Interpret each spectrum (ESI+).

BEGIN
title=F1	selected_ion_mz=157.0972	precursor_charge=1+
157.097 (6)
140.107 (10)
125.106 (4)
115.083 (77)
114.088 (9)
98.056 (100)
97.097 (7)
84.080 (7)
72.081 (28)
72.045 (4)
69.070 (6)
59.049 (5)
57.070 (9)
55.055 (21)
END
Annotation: Ion formula probably C7H13N2O2+. Possibly formed in the source. Some main peaks are unassigned, so the spectrum may be mixed. Observed at 2.3 min.

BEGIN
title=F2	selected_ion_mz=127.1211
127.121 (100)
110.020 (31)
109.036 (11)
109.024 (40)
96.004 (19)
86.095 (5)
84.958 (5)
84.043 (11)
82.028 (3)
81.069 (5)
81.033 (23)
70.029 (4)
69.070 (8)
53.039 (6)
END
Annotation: Fragments with one fitting formula: 81.069 C6H9+. Formula: undetermined. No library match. Observed at 2.3 min.

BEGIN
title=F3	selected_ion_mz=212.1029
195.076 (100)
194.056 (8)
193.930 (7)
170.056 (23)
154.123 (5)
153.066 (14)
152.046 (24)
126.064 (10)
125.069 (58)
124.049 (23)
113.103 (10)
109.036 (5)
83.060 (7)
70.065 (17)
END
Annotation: Ion formula probably C9H14N3O3+. Observed at 2.3 min.

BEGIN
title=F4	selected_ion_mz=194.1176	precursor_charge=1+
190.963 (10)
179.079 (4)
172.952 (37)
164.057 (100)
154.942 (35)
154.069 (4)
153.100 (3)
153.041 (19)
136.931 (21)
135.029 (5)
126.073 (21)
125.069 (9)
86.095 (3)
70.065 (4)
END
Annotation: Ion formula probably C11H16NO2+. Some main peaks are unassigned, so the spectrum may be mixed. Observed at 2.4 min.

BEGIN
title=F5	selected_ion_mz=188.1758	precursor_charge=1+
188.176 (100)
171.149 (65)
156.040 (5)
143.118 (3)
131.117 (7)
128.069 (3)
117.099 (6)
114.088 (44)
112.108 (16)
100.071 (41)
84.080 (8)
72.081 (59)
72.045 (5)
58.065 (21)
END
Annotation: The ion is C9H22N3O+. A better scan would help confirm this. Observed at 2.4 min.

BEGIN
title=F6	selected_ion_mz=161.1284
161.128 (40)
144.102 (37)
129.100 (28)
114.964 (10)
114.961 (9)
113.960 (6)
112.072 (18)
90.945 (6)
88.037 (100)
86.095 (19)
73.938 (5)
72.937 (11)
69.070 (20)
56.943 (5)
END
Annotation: Ion formula probably C7H17N2O2+. This ion alone may not settle the call. Some main peaks are unassigned, so the spectrum may be mixed. Observed at 2.3 min.

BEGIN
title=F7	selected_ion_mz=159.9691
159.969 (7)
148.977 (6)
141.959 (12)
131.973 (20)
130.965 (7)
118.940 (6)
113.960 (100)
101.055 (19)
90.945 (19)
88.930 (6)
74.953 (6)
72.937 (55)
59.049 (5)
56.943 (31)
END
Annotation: Likely inorganic or metal-containing ion. (p = 0.80). Observed at 2.3 min.

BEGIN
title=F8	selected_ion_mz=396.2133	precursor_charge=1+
396.213 (3) [C19H30N3O6+ (precursor)]
364.187 (14)
202.134 (51) [C14H18O+•]
163.087 (4)
131.059 (6) [C8H7N2+]
85.027 (3)
72.081 (100) [C4H10N+]
END
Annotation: Ion formula probably C19H30N3O6+. (p = 0.65). Observed at 2.4 min.

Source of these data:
Species: Caenorhabditis elegans
MS platform: Q Exactive HF
Genotype: cest-33 mutant
Material: worm body (endo-metabolome)
Method: positive ion mode
Dataset: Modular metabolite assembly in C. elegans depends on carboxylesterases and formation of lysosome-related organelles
